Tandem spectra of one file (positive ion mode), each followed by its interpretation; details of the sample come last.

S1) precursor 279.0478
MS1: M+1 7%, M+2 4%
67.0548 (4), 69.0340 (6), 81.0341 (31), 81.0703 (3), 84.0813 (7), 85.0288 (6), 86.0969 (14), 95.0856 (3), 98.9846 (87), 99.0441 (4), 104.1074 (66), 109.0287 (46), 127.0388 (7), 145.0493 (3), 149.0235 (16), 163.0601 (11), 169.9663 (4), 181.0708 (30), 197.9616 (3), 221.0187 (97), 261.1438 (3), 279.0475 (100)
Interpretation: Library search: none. Formula: undetermined. Mass differences fit H3PO4 to 181.0708, C6H12O6 to 98.9846. Small ions: 109.0287 C6H5O2+, 85.0288 C4H5O2+, 81.0341 C5H5O+, 69.0340 C4H5O+. It comes off at 77 s. Energy setting: 40.

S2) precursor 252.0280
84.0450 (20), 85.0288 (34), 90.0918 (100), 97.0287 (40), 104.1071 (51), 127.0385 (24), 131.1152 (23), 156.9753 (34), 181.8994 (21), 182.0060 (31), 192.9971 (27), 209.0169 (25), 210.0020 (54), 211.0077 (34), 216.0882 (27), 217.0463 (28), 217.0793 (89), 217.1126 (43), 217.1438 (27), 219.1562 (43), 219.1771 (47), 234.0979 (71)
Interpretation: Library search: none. Formula: undetermined. Small ions: 97.0287 C5H5O2+, 85.0288 C4H5O2+, 84.0450 C4H6NO+. It comes off at 76 s. Energy setting: 40.

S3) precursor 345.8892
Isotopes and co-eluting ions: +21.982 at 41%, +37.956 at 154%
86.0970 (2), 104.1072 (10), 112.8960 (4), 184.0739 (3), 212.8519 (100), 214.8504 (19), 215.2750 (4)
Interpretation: Reads as inorganic or metal-containing ion. It comes off at 78 s. Energy setting: 40.

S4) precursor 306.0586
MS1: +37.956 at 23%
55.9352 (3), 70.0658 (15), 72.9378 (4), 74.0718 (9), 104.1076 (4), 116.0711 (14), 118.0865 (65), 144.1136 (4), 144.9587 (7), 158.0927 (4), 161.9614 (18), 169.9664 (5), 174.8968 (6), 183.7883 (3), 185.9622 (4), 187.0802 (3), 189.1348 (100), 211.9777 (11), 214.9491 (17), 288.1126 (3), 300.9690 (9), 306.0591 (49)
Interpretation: Tentative composition C9H17KNO8+. This ion alone may not settle the call. It comes off at 79 s. Energy setting: 40.

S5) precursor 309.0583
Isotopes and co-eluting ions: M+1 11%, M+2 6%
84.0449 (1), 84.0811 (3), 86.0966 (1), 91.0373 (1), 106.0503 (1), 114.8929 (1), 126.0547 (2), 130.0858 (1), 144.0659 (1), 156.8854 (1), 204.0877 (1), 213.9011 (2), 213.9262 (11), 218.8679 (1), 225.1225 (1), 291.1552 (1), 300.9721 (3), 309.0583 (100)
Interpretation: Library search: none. Formula: undetermined. Small ions: 144.0659 C6H10NO3+, 106.0503 C3H8NO3+, 86.0966 C5H12N+, 84.0811 C5H10N+, 84.0449 C4H6NO+. It comes off at 77 s. Energy setting: 40.

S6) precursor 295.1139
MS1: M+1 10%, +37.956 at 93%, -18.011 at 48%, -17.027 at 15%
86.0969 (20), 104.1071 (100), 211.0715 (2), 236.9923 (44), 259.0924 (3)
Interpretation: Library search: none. Formula: undetermined. Small ions: 104.1071 C5H14NO+, 86.0969 C5H12N+. It comes off at 78 s. Energy setting: 40.

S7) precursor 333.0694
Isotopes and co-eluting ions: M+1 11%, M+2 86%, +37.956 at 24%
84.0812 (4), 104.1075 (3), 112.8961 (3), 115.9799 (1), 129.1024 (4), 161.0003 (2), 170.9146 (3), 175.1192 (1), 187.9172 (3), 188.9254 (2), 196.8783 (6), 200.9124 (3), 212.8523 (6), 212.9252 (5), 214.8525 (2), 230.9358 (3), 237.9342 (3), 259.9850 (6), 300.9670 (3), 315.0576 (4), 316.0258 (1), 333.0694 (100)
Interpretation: Reads as inorganic or metal-containing ion. It comes off at 78 s. Energy setting: 40.

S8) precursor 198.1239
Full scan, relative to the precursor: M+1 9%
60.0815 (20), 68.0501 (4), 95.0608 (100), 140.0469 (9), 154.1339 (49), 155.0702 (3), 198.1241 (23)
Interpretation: [M+H]+ of C9H15N3O2, probably Hercynine, C[N+](C)(C)C(Cc1cnc[nH]1)C(=O)[O-]. It comes off at 77 s. Energy setting: 40.
Peak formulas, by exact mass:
- 60.0815 = C3H10N+ protonated trimethylamine
- 95.0608 = C5H7N2+
- 154.1339 = C8H16N3+ (CO2 lost)
- 198.1241 = C9H16N3O2+ precursor
Structure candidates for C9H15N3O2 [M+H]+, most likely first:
- Hercynine, C[N+](C)(C)C(Cc1cnc[nH]1)C(=O)[O-]: 0.71
- none of these: 0.29

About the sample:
Organism or sample type: Triticum aestivum
MS platform: Thermo Q Exactive HF-X Orbitrap
Sample: strain: Zhoumai 22; material: grain; method: positive polarity, C18; extract: 80% methanol; sample source: wheat grains; chromatography: Reversed phase; Thermo Hypersil GOLD C18 (100 x 2.1mm, 1.9um)
Dataset: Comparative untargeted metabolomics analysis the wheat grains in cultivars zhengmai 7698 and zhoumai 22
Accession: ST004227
